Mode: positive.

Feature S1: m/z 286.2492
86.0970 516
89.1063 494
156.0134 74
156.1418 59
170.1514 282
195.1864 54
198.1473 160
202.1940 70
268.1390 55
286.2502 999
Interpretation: Losses from the precursor: C3H9NO2 to 195.1864. Fragments with one fitting formula: 89.1063 C4H13N2+, 86.0970 C5H12N+. RT 3.1 min.

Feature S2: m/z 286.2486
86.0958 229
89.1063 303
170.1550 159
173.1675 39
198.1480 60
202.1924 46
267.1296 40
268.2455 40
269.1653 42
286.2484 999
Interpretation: Tentative composition C15H32N3O2+. This scan alone may not settle the call. (p = 0.76). RT 3.1 min.
Annotated peaks: 86.0958 = C5H12N+ | 89.1063 = C4H13N2+ | 198.1480 = C11H20NO2+ loss of C4H12N2 | 286.2484 = precursor

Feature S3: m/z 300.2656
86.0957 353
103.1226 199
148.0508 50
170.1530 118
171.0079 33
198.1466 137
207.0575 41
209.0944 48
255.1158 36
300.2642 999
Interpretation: C16H34N3O2+; most likely C16H33N3O2 as [M+H]+. No structure assigned. Class: Carboxylic acids and derivatives. This scan alone may not settle the call. (p = 0.87). RT 3.1 min.
Annotated peaks: 86.0957 = C5H12N+ | 103.1226 = C5H15N2+ | 170.1530 = C10H20NO+ | 300.2642 = precursor

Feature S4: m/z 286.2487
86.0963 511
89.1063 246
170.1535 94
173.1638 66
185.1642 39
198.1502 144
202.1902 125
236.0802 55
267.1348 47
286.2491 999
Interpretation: C15H32N3O2+; most likely C15H31N3O2 as [M+H]+. No structure assigned. Class: Carboxylic acids and derivatives. This scan alone may not settle the call. (p = 0.89). RT 3.1 min.
Annotated peaks: 86.0963 = C5H12N+ | 89.1063 = C4H13N2+ | 170.1535 = C10H20NO+ | 173.1638 = C9H21N2O+ | 185.1642 = C10H21N2O+ | 202.1902 = C10H24N3O+ loss of C5H8O | 286.2491 = precursor

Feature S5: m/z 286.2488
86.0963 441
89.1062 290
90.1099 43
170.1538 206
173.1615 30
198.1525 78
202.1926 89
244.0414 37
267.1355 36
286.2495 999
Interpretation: Tentative composition C15H32N3O2+. Class: Carboxylic acids and derivatives. (p = 0.78). RT 3.2 min.
Annotated peaks: 86.0963 = C5H12N+ | 89.1062 = C4H13N2+ | 170.1538 = C10H20NO+ | 286.2495 = precursor

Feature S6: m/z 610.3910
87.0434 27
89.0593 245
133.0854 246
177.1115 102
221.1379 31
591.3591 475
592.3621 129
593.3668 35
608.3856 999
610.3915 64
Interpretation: Likely HO-PEG13-OH, OCCOCCOCCOCCOCCOCCOCCOCCOCCOCCOCCOCCOCCO (C26H54O14, [M+NH4]+). The selected precursor is its M+2 isotope peak. (p = 0.74). RT 3.2 min.

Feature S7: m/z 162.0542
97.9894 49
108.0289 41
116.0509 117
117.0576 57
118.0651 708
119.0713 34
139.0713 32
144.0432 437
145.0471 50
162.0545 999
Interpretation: Losses from the precursor: H2O to 144.0432, CO2 to 118.0651. Ranked ion formulas (unconfirmed): C9H8NO2+, score 0.96. The first would be C9H7NO2 as [M+H]+. If C9H8NO2+: fragments: 144.0432 C9H6NO+, 118.0651 C8H8N+. RT 3.2 min.

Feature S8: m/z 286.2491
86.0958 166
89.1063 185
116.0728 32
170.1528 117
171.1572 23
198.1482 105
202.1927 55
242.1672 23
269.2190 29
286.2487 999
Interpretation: Tentative composition C15H32N3O2+. This scan alone may not settle the call. (p = 0.76). RT 3.2 min.
Annotated peaks: 86.0958 = C5H12N+ | 89.1063 = C4H13N2+ | 170.1528 = C10H20NO+ | 198.1482 = C11H20NO2+ loss of C4H12N2 | 286.2487 = precursor

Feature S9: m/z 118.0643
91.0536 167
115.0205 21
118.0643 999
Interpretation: Ion formula C8H8N+; adduct and structure open. This scan alone may not settle the call. (p = 0.95). RT 3.2 min.
Annotated peaks: 91.0536 = C7H7+ loss of HCN | 118.0643 = precursor

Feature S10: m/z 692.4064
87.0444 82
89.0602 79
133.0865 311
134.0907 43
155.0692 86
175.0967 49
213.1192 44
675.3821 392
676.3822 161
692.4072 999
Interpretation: Tentative composition C30H62NO16+. This ion alone may not settle the call. (p = 0.77). RT 3.2 min.
Annotated peaks: 87.0444 = C4H7O2+ | 89.0602 = C4H9O2+ | 133.0865 = C6H13O3+ | 155.0692 = C8H11O3+ | 175.0967 = C8H15O4+ | 692.4072 = precursor

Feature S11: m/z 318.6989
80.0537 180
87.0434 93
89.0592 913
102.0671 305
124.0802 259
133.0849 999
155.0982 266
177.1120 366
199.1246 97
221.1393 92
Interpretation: Fragments with one fitting formula: 89.0592 C4H9O2+, 87.0434 C4H7O2+. RT 3.2 min.

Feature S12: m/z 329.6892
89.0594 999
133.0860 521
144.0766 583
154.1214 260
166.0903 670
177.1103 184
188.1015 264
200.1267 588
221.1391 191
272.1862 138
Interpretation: Fragments with one fitting formula: 89.0594 C4H9O2+. RT 3.2 min.

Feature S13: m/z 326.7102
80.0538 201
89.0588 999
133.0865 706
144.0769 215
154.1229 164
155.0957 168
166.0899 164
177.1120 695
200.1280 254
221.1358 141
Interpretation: Fragments with one fitting formula: 89.0588 C4H9O2+. RT 3.2 min.

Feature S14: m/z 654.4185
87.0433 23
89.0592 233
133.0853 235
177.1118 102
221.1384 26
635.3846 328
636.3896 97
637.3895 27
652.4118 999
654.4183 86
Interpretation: Likely HO-PEG14-OH, OCCOCCOCCOCCOCCOCCOCCOCCOCCOCCOCCOCCOCCOCCO (C28H58O15, [M+NH4]+). The selected precursor is its M+2 isotope peak. (p = 0.71). RT 3.2 min.

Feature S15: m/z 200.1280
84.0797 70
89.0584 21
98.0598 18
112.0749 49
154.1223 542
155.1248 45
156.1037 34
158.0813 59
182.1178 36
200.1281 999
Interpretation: C10H18NO3+; most likely C10H17NO3 as [M+H]+. No structure assigned. (p = 0.88). RT 3.3 min.
Annotated peaks: 84.0797 = C5H10N+ | 112.0749 = C6H10NO+ loss of C4H8O2 | 154.1223 = C9H16NO+ loss of CH2O2 | 158.0813 = C7H12NO3+ loss of C3H6 | 182.1178 = C10H16NO2+ loss of H2O | 200.1281 = precursor

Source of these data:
Source: Homo sapiens
Acquired on: maXis
Preparation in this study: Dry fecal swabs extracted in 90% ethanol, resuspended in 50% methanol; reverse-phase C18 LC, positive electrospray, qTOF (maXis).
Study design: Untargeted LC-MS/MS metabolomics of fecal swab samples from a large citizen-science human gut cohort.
Clinical group: unhealthy (not otherwise specified)
Material: feces
Extract: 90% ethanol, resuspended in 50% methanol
Project: AmericanGut3K dataset
Accession: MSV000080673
